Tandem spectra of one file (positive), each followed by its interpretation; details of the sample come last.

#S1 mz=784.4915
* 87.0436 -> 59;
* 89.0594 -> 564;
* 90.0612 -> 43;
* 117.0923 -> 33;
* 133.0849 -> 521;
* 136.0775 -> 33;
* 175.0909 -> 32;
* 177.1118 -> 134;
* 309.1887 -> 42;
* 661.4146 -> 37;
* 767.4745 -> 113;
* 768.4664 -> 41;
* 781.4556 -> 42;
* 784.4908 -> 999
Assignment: Low-mass fragments fit 89.0594 C4H9O2+, 87.0436 C4H7O2+. Formula: undetermined. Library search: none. RT 192 s.

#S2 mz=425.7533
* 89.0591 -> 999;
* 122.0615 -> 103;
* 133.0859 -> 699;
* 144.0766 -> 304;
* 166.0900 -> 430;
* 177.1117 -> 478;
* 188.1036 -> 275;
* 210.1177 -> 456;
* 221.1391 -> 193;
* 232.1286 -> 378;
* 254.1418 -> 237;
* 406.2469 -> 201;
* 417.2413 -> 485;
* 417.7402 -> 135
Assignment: Low-mass fragments fit 133.0859 C6H13O3+, 89.0591 C4H9O2+. Formula: undetermined. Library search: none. RT 193 s.

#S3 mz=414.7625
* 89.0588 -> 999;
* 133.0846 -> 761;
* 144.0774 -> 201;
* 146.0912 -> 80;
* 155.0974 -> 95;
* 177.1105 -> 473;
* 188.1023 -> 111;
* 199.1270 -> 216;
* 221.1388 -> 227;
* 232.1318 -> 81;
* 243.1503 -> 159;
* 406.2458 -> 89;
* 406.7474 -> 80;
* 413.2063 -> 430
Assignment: Low-mass fragments fit 146.0912 C5H12N3O2+, 89.0588 C4H9O2+. Formula: undetermined. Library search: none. RT 193 s.

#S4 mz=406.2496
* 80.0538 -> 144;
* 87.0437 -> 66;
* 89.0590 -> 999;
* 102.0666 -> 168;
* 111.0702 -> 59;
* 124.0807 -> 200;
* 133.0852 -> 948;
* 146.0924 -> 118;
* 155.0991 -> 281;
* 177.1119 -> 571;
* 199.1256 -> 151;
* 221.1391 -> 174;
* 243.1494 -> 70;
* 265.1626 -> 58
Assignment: Low-mass fragments fit 133.0852 C6H13O3+, 89.0590 C4H9O2+, 87.0437 C4H7O2+. Formula: undetermined. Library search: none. RT 194 s.

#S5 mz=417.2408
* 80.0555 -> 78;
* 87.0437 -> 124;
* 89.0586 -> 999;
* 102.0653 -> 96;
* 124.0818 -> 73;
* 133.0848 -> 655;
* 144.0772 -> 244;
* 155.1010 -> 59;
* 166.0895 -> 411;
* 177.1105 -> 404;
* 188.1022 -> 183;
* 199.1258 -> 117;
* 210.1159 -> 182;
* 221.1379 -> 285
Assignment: Low-mass fragments fit 102.0653 C3H8N3O+, 89.0586 C4H9O2+, 87.0437 C4H7O2+. Formula: undetermined. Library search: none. RT 194 s.

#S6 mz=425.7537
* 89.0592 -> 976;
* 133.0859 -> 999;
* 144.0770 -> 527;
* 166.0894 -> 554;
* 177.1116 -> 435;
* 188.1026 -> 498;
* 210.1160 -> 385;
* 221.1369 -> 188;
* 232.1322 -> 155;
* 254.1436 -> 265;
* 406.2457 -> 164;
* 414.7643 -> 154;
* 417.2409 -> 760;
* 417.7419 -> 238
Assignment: Low-mass fragments fit 133.0859 C6H13O3+, 89.0592 C4H9O2+. Formula: undetermined. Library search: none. RT 194 s.

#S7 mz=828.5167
* 89.0589 -> 246 C4H9O2+;
* 107.0693 -> 18 C4H11O3+;
* 115.0755 -> 19 C6H11O2+;
* 131.0652 -> 23;
* 133.0842 -> 198 C6H13O3+;
* 177.1111 -> 101 C8H17O4+;
* 206.1349 -> 17;
* 219.1326 -> 20;
* 221.1444 -> 31;
* 262.0818 -> 17;
* 528.2939 -> 24;
* 811.4921 -> 89;
* 812.4936 -> 18;
* 828.5157 -> 999 C36H78NO19+ (precursor)
Assignment: [M+NH4]+ of C36H74O19; best candidate, uncertain: OCCOCCOCCOCCOCCOCCOCCOCCOCCOCCOCCOCCOCCOCCOCCOCCOCCOCCO. A better scan would help confirm this. RT 194 s.
Ranked candidates for C36H74O19 [M+NH4]+: OCCOCCOCCOCCOCCOCCOCCOCCOCCOCCOCCOCCOCCOCCOCCOCCOCCOCCO, p=66%; none of these, p=34%

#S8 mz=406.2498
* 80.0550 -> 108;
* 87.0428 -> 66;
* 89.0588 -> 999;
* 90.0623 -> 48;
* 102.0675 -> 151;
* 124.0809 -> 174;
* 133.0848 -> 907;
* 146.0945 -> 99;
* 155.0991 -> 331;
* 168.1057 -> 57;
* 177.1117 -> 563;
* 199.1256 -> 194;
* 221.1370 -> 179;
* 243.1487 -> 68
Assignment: Low-mass fragments fit 89.0588 C4H9O2+, 87.0428 C4H7O2+. Formula: undetermined. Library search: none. RT 194 s.

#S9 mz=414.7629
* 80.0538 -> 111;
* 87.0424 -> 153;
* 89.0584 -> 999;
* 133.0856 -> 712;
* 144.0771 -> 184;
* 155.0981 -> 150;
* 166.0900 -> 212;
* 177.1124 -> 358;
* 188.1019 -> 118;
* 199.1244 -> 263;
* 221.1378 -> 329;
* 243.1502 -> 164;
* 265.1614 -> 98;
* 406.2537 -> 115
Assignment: Low-mass fragments fit 133.0856 C6H13O3+, 89.0584 C4H9O2+. Formula: undetermined. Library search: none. RT 195 s.

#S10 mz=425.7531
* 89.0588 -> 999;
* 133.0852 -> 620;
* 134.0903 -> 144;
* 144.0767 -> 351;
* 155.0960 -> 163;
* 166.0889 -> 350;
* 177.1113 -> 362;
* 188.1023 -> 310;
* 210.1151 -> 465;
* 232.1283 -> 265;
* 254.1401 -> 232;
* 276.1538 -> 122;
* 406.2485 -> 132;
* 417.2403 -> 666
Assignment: Low-mass fragments fit 133.0852 C6H13O3+, 89.0588 C4H9O2+. Formula: undetermined. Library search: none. RT 195 s.

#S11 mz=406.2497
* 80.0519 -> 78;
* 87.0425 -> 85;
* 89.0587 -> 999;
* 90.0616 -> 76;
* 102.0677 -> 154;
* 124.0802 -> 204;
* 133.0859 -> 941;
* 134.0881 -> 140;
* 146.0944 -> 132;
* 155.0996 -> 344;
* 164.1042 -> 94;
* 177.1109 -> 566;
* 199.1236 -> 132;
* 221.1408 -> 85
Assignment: Low-mass fragments fit 133.0859 C6H13O3+, 89.0587 C4H9O2+. Formula: undetermined. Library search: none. RT 195 s.

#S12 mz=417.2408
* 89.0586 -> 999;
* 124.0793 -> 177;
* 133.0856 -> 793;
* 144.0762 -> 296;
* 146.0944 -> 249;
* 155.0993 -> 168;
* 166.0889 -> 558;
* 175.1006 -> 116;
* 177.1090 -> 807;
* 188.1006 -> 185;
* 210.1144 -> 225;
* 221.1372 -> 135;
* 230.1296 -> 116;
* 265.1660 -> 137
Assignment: Low-mass fragments fit 133.0856 C6H13O3+, 89.0586 C4H9O2+. Formula: undetermined. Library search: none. RT 196 s.

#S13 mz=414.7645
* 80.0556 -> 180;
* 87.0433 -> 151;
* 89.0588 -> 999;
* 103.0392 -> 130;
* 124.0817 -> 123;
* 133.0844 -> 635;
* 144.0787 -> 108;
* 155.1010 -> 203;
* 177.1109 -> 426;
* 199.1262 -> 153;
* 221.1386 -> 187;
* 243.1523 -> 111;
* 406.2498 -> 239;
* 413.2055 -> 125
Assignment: Low-mass fragments fit 103.0392 C4H7O3+, 89.0588 C4H9O2+, 87.0433 C4H7O2+. Formula: undetermined. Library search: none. RT 196 s.

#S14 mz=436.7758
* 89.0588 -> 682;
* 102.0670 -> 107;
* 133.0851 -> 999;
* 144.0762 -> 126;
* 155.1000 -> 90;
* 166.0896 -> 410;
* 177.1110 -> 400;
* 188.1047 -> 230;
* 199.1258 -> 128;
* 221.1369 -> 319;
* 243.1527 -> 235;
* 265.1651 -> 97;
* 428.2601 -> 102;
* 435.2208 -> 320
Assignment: Low-mass fragments fit 133.0851 C6H13O3+, 89.0588 C4H9O2+. Formula: undetermined. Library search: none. RT 196 s.

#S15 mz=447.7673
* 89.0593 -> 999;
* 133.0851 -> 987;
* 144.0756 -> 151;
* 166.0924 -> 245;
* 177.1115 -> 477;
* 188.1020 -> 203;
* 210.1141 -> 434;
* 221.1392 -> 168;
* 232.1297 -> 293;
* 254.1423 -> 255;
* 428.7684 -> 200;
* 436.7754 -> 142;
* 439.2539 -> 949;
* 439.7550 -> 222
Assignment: Low-mass fragments fit 144.0756 C5H10N3O2+, 133.0851 C6H13O3+, 89.0593 C4H9O2+. Formula: undetermined. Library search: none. RT 196 s.

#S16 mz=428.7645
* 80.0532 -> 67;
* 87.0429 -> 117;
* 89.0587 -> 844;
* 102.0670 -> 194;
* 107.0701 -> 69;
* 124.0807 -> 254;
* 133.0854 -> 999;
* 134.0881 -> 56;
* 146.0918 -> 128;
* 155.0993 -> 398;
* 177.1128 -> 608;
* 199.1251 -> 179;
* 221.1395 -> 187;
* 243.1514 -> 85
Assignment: Low-mass fragments fit 133.0854 C6H13O3+, 107.0701 C4H11O3+, 89.0587 C4H9O2+, 87.0429 C4H7O2+. Formula: undetermined. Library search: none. RT 196 s.

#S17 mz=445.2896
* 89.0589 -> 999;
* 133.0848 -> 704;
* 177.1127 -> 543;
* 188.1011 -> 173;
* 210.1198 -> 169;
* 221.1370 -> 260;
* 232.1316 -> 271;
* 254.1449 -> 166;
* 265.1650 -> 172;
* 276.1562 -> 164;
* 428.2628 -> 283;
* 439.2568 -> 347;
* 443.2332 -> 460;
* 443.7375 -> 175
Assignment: Low-mass fragments fit 89.0589 C4H9O2+. Formula: undetermined. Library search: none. RT 197 s.

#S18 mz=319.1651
* 133.0896 -> 66;
* 134.0551 -> 102;
* 148.0735 -> 419;
* 166.0852 -> 999 C9H12NO2+;
* 167.0879 -> 93;
* 176.0687 -> 90 C10H10NO2+;
* 194.0809 -> 642 C10H12NO3+;
* 195.0807 -> 78;
* 259.1357 -> 69;
* 273.1587 -> 260 C16H21N2O2+;
* 291.1710 -> 136;
* 301.1558 -> 583;
* 302.1533 -> 89;
* 319.1634 -> 491 C17H23N2O4+ (precursor)
Assignment: C17H23N2O4+; most likely C17H22N2O4 as [M+H]+. No structure assigned. A better scan would help confirm this. RT 198 s.

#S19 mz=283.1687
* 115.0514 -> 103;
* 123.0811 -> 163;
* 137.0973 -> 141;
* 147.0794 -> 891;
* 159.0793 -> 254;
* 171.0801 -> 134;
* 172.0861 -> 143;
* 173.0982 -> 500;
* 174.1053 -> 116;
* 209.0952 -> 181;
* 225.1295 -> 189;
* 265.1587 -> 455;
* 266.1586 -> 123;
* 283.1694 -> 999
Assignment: Formula: undetermined. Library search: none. RT 199 s.

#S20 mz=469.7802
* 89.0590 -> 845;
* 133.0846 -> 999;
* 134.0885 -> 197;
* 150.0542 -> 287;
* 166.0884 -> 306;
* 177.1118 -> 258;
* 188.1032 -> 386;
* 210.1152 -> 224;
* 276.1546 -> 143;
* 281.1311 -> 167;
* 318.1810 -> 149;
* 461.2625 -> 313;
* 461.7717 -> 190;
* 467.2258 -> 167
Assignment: Low-mass fragments fit 89.0590 C4H9O2+. Formula: undetermined. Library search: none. RT 201 s.

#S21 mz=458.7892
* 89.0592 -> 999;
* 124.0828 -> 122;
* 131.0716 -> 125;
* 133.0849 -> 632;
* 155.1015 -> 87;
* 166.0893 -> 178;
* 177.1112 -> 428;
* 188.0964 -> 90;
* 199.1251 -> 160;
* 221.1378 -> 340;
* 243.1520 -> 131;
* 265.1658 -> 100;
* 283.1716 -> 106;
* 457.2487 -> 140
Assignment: Low-mass fragments fit 89.0592 C4H9O2+. Formula: undetermined. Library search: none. RT 201 s.

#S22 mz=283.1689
* 95.0827 -> 78;
* 97.0642 -> 112 C6H9O+;
* 147.0799 -> 999 C10H11O+;
* 161.0949 -> 71 C11H13O+;
* 171.0764 -> 117;
* 173.0964 -> 475;
* 174.0954 -> 98;
* 185.0934 -> 101;
* 187.1102 -> 140 C13H15O+;
* 209.0947 -> 132 C15H13O+;
* 211.1133 -> 114;
* 239.1394 -> 95;
* 265.1569 -> 199 C19H21O+;
* 283.1689 -> 860 C19H23O2+ (precursor)
Assignment: C19H23O2+; most likely C19H22O2 as [M+H]+. No structure assigned. Likely class: Steroids and steroid derivatives. RT 201 s.
Ranked candidates: COc1ccc2c(c1)CCC1C2CCC2(C)C(=O)C(O)CC12 as [M+H-H2O]+, p=6%; Androsta-1, 4, 6-triene-3, 17-dione, CC12C=CC(=O)C=C1C=CC1C2CCC2(C)C(=O)CCC12 as [M+H]+, p=5%; CC12C=CC(=O)C=C1CCC1C2=CCC2(C)C(=O)CCC12 as [M+H]+, p=5%; COc1ccc2c(c1)CCC1C2CCC2C(=O)C=C(C)C21 as [M+H]+, p=3%; none of these, p=81%

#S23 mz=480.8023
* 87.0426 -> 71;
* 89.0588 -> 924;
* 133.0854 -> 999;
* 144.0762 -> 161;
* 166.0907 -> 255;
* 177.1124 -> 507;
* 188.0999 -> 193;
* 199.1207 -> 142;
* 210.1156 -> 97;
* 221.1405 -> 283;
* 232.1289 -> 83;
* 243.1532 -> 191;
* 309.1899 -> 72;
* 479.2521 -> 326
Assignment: Low-mass fragments fit 133.0854 C6H13O3+, 89.0588 C4H9O2+. Formula: undetermined. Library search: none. RT 202 s.

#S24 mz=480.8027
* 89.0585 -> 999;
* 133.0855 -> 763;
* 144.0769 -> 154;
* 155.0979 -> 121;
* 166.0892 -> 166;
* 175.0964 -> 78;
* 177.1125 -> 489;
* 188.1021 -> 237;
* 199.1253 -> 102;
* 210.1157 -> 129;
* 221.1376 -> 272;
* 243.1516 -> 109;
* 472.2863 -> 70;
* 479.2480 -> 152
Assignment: Low-mass fragments fit 133.0855 C6H13O3+, 89.0585 C4H9O2+. Formula: undetermined. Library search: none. RT 202 s.

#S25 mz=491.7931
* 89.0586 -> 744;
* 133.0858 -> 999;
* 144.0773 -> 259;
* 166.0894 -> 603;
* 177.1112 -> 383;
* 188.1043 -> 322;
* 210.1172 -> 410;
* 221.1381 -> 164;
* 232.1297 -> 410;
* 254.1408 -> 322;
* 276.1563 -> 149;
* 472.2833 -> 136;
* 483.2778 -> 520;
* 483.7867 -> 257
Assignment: Low-mass fragments fit 133.0858 C6H13O3+, 89.0586 C4H9O2+. Formula: undetermined. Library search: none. RT 202 s.

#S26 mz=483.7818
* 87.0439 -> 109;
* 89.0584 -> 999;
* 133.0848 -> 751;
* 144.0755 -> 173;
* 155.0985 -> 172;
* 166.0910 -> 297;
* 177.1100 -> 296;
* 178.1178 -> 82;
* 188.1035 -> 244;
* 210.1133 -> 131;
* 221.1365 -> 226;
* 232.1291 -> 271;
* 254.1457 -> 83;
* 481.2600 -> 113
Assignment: Low-mass fragments fit 144.0755 C5H10N3O2+, 89.0584 C4H9O2+, 87.0439 C4H7O2+. Formula: undetermined. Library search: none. RT 203 s.

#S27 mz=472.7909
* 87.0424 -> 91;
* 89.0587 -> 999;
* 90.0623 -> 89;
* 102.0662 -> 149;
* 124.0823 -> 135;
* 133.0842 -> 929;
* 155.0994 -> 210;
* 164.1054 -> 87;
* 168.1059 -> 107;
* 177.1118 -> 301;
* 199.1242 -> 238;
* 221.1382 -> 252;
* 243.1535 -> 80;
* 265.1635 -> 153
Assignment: Low-mass fragments fit 89.0587 C4H9O2+. Formula: undetermined. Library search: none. RT 203 s.

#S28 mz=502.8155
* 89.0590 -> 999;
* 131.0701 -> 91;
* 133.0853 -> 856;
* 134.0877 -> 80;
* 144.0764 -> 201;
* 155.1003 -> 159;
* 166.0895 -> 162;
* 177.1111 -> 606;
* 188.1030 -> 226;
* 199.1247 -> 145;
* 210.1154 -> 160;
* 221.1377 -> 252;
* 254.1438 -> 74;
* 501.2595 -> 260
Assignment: Low-mass fragments fit 133.0853 C6H13O3+, 131.0701 C6H11O3+, 89.0590 C4H9O2+. Formula: undetermined. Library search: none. RT 204 s.

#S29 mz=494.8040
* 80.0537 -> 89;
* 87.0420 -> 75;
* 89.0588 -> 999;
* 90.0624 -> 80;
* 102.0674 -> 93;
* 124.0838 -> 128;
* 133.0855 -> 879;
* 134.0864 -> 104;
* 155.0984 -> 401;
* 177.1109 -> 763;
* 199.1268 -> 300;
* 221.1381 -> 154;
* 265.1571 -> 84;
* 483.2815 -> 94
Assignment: Low-mass fragments fit 133.0855 C6H13O3+, 89.0588 C4H9O2+. Formula: undetermined. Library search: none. RT 204 s.

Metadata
Species: Homo sapiens
MS platform: maXis
Study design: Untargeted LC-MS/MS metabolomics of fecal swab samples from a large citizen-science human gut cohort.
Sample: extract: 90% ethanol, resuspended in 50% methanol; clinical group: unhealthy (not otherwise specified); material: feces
Title: AmericanGut3K dataset
